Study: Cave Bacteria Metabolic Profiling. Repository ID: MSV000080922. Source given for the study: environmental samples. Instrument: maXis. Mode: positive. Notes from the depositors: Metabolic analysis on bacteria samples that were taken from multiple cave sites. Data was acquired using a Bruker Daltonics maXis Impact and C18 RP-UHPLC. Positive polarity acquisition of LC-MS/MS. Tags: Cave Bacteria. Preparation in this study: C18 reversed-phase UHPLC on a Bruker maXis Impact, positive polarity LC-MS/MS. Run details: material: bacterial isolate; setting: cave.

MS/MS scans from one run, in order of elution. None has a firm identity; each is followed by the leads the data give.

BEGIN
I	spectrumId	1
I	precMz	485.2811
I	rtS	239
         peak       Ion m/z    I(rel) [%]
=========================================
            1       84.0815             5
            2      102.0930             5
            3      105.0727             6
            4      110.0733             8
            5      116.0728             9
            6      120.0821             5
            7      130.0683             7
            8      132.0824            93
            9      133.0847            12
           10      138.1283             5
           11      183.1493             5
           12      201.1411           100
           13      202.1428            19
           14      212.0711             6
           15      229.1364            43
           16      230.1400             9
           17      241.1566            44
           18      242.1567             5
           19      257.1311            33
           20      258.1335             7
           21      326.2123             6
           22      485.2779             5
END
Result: Best ion formula, uncertain: C26H37N4O5+. (p = 0.59).
Peak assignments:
485.2779 = precursor
326.2123 = C21H28NO2+
242.1567 = C16H20NO+
229.1364 = C14H17N2O+
212.0711 = C13H10NO2+
201.1411 = C13H17N2+
183.1493 = C10H19N2O+
138.1283 = C9H16N+
132.0824 = C9H10N+
120.0821 = C8H10N+
102.0930 = C5H12NO+
84.0815 = C5H10N+

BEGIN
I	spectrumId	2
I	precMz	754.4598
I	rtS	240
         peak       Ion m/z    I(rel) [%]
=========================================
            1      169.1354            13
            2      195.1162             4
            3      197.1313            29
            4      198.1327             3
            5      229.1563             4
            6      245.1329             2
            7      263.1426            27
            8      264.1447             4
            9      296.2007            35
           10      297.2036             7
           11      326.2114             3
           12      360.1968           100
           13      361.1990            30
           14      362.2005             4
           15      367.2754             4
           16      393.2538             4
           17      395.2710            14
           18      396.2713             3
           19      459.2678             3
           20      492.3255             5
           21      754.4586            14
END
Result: C39H60N7O8+; most likely C39H59N7O8 as [M+H]+. No structure assigned. (p = 0.88).
Peak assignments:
754.4586 = precursor
367.2754 = C24H35N2O+
296.2007 = C20H26NO+
263.1426 = C19H19O+
197.1313 = C15H17+
169.1354 = C9H17N2O+
Possible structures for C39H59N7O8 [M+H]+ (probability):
CC(C)C(N)C(=O)N1CCCC1C(=O)NC(C(=O)NC(C(=O)N1CCCC1C(=O)N1CCCC1C(=O)NC(Cc1ccccc1)C(=O)O)C(C)C)C(C)C (in silico), p=0.12
other, p=0.88

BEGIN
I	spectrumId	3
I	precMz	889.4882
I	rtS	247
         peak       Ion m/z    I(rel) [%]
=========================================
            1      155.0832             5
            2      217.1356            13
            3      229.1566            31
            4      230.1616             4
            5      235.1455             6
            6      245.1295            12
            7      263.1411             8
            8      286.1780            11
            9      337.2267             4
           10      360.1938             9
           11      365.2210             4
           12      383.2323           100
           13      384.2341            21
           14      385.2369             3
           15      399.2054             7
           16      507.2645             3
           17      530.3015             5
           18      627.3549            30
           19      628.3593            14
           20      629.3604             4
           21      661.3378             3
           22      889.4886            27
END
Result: [M+H]+ of C46H64N8O10; a weak lead is CCC(C)C(NC(=O)C1CCCN1C(=O)CNC(=O)C1CCCN1C(=O)C(Cc1ccccc1)NC(=O)C1CCCN1C(=O)C(Cc1ccc(O)cc1)NC(=O)C(N)C(C)C)C(=O)O or something close to it. (p = 0.51).
Peak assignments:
889.4886 = precursor
217.1356 = C13H17N2O+
155.0832 = C7H11N2O2+
Possible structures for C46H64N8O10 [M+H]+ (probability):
CCC(C)C(NC(=O)C1CCCN1C(=O)CNC(=O)C1CCCN1C(=O)C(Cc1ccccc1)NC(=O)C1CCCN1C(=O)C(Cc1ccc(O)cc1)NC(=O)C(N)C(C)C)C(=O)O, p=0.38
other, p=0.62

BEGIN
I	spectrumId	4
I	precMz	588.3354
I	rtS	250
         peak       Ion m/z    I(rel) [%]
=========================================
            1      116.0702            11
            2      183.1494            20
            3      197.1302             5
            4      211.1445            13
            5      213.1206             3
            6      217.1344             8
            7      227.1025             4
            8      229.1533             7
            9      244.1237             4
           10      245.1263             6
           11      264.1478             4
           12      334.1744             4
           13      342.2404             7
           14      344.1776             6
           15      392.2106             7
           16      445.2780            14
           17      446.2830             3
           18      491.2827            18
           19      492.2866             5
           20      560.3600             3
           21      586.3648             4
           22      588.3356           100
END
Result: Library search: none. No confident formula. By mass alone: 116.0702 C5H10NO2+.

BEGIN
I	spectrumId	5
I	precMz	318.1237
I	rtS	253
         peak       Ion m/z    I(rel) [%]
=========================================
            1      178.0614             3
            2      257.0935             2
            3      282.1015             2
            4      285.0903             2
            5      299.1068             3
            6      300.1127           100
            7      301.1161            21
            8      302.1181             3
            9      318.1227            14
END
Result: Best ion formula, uncertain: C19H16N3O2+. (p = 0.50).
Peak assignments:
318.1227 = precursor
300.1127 = C19H14N3O+ (loss of H2O)

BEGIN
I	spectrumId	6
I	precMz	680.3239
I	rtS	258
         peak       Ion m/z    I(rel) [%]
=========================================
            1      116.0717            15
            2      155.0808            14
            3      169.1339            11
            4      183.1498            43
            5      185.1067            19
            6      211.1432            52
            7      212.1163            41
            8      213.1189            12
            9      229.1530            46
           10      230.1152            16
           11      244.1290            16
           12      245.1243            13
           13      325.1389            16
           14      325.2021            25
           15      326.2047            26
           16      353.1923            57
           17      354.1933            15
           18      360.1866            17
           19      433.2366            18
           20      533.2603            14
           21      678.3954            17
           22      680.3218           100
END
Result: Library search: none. No confident formula. By mass alone: 116.0717 C5H10NO2+.

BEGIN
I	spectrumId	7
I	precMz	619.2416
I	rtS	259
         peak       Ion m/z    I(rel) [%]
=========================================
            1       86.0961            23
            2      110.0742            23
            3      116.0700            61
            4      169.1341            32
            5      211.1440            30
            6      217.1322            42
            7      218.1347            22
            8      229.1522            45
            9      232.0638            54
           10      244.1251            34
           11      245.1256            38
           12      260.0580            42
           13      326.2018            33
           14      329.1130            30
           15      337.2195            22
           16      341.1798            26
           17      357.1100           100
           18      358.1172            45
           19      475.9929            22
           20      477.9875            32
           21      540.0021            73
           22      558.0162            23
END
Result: Best ion formula, uncertain: C29H39N4O9S+. This scan alone may not settle the call. (p = 0.68).
Peak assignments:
245.1256 = C9H17N4O4+
229.1522 = C11H21N2O3+
211.1440 = C11H19N2O2+
169.1341 = C9H17N2O+
116.0700 = C5H10NO2+
86.0961 = C5H12N+

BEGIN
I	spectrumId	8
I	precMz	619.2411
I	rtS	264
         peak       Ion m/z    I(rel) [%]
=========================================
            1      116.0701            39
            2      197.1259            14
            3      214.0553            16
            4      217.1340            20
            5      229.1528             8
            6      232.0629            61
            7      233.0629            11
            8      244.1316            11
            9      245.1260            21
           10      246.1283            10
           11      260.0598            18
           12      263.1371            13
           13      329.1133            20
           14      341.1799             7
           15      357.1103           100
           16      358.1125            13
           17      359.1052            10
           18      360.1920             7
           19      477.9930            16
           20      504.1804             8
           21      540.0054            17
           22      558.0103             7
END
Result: Best ion formula, uncertain: C29H39N4O9S+. (p = 0.70).
Peak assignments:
260.0598 = C10H14NO5S+
229.1528 = C11H21N2O3+
217.1340 = C13H17N2O+
197.1259 = C5H17N4O4+
116.0701 = C5H10NO2+

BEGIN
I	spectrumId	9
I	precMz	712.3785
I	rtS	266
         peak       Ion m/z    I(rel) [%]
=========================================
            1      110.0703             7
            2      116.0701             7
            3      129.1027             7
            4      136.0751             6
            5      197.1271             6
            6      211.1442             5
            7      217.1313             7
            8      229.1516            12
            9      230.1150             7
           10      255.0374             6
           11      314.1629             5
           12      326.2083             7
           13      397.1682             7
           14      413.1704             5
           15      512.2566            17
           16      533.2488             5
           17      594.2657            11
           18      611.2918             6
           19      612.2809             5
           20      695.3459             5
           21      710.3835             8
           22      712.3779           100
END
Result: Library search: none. No confident formula. By mass alone: 116.0701 C5H10NO2+.

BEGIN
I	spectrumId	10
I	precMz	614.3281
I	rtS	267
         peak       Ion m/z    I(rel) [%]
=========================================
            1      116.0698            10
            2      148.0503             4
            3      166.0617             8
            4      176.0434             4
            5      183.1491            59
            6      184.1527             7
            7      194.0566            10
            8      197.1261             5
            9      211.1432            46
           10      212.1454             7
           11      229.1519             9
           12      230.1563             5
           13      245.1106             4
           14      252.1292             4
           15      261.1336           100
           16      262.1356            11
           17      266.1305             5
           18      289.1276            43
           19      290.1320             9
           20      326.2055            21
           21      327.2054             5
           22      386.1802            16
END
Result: Best ion formula, uncertain: C30H44N7O7+. (p = 0.57).
Peak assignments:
266.1305 = C16H16N3O+
252.1292 = C7H18N5O5+
230.1563 = C15H20NO+
211.1432 = C11H19N2O2+
197.1261 = C5H17N4O4+
194.0566 = C8H8N3O3+
183.1491 = C10H19N2O+
166.0617 = C7H8N3O2+
148.0503 = C7H6N3O+

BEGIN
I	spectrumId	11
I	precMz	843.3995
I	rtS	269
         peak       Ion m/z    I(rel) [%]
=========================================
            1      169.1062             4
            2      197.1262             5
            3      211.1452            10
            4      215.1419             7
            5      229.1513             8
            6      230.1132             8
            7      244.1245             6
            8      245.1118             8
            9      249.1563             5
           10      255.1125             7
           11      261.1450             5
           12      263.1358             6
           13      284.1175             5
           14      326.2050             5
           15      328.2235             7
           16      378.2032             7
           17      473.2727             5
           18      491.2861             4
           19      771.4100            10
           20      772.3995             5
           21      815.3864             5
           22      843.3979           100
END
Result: C41H56N8NaO10+; most likely C41H56N8O10 as [M+Na]+. No structure assigned. Another ion of the same compound would help confirm this. (p = 0.71)

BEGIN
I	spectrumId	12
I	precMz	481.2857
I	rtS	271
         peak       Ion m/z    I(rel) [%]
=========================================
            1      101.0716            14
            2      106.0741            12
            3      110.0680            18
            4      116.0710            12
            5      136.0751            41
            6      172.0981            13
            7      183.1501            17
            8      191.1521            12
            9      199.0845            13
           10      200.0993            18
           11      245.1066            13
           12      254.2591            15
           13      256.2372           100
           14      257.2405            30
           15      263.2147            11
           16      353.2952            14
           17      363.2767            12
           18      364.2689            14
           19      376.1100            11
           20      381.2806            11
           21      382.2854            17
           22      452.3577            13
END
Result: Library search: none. No confident formula. By mass alone: 116.0710 C5H10NO2+, 101.0716 C4H9N2O+.

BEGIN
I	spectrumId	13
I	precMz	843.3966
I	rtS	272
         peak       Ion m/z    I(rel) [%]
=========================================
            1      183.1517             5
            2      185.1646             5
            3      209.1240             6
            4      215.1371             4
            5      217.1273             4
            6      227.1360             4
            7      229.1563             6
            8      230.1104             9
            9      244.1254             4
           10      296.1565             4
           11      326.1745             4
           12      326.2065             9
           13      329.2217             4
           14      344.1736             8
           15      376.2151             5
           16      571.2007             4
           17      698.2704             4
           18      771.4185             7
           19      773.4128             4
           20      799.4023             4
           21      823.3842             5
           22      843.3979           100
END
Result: Best ion formula, uncertain: C41H56N8NaO10+. Another ion of the same compound would help confirm this. (p = 0.68).
Peak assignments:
843.3979 = precursor
698.2704 = C36H41N3NaO10+
185.1646 = C10H21N2O+

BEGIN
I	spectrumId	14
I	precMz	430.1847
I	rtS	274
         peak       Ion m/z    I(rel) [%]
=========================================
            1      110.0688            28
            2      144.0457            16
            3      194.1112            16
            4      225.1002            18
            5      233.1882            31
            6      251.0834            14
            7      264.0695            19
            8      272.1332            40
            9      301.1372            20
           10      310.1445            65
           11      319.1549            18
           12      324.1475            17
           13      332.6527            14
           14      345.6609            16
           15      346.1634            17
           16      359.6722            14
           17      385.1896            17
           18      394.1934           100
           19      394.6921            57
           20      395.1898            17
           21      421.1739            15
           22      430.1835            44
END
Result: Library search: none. No confident formula.

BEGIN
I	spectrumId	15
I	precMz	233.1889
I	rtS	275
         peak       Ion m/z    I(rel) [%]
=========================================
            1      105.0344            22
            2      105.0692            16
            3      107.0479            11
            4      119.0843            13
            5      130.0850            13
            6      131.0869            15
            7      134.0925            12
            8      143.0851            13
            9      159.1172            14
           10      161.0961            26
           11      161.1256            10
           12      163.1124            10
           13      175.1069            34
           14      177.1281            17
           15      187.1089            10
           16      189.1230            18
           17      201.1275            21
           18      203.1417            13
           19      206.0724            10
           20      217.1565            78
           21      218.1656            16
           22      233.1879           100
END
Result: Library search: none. No confident formula. Mass differences fit C4H8 to 177.1281.

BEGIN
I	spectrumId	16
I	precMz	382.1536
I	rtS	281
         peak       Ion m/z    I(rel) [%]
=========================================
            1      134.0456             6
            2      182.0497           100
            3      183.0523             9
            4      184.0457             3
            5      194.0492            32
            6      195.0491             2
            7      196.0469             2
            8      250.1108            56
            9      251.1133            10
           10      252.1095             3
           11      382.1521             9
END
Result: [M+H]+ of C16H23N5O4S, probably CSc1nc(NCC=C(C)C)c2ncn(C3OC(CO)C(O)C3O)c2n1. (p = 0.74).
Possible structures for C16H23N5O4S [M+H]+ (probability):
CSc1nc(NCC=C(C)C)c2ncn(C3OC(CO)C(O)C3O)c2n1, p=0.74
other, p=0.26

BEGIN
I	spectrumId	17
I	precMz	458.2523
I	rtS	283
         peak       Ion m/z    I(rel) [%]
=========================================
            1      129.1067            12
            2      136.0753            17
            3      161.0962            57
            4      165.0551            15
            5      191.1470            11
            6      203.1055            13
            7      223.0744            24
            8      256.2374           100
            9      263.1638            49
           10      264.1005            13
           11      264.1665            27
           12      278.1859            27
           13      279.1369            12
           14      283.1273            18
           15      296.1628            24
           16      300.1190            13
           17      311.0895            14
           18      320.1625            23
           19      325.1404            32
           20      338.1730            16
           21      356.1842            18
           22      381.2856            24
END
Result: Best ion formula, uncertain: C26H36NO6+. (p = 0.58).
Peak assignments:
356.1842 = C21H26NO4+
338.1730 = C21H24NO3+
325.1404 = C20H21O4+
296.1628 = C19H22NO2+
279.1369 = C19H19O2+
263.1638 = C16H23O3+
223.0744 = C15H11O2+
203.1055 = C13H15O2+
165.0551 = C9H9O3+
161.0962 = C11H13O+
136.0753 = C8H10NO+

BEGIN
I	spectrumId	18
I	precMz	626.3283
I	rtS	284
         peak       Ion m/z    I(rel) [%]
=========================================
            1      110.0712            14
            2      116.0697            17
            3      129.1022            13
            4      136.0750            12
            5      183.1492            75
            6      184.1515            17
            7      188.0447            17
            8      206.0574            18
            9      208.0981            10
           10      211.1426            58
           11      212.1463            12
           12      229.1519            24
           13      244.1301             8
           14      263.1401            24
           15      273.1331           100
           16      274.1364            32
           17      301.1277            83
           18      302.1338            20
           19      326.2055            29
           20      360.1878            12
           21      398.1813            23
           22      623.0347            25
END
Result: C31H44N7O7+; most likely C31H43N7O7 as [M+H]+. No structure assigned. (p = 0.82).
Peak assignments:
208.0981 = C11H14NO3+
206.0574 = C9H8N3O3+
188.0447 = C9H6N3O2+
183.1492 = C10H19N2O+
136.0750 = C8H10NO+
129.1022 = C6H13N2O+
110.0712 = C5H8N3+

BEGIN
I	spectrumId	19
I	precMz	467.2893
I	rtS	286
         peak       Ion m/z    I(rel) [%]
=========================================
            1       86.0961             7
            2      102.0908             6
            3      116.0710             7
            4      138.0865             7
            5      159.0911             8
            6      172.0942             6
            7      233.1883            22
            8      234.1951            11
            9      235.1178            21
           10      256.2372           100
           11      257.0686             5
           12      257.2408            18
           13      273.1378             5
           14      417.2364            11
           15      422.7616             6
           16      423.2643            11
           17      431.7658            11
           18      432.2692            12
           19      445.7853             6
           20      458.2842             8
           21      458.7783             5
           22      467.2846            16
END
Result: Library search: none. No confident formula. By mass alone: 116.0710 C5H10NO2+, 86.0961 C5H12N+.

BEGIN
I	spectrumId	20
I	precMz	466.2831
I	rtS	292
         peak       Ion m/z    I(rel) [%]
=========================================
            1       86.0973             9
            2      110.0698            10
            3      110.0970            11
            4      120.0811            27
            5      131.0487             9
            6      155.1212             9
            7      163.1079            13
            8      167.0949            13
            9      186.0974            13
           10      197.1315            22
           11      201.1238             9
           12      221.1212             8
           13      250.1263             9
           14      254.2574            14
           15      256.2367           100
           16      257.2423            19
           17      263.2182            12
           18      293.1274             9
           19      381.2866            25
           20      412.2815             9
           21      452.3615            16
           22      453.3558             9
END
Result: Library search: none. No confident formula. By mass alone: 110.0970 C7H12N+, 86.0973 C5H12N+.

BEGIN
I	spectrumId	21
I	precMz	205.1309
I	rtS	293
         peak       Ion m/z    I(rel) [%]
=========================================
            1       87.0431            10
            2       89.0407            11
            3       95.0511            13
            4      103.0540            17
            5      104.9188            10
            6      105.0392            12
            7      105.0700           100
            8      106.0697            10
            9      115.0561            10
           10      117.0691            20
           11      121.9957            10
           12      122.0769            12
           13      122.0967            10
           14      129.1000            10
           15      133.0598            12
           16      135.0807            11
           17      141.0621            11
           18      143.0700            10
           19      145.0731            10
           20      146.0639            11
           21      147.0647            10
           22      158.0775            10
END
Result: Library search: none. No confident formula. By mass alone: 95.0511 C6H7O+.

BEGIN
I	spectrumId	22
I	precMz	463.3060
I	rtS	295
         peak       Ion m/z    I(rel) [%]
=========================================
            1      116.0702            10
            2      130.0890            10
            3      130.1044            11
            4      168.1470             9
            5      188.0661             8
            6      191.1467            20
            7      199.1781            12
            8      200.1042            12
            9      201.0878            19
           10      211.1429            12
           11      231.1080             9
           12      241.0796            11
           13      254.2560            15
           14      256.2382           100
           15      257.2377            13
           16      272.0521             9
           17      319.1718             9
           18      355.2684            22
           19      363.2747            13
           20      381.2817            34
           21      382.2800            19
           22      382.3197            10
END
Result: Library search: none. No confident formula. By mass alone: 116.0702 C5H10NO2+.
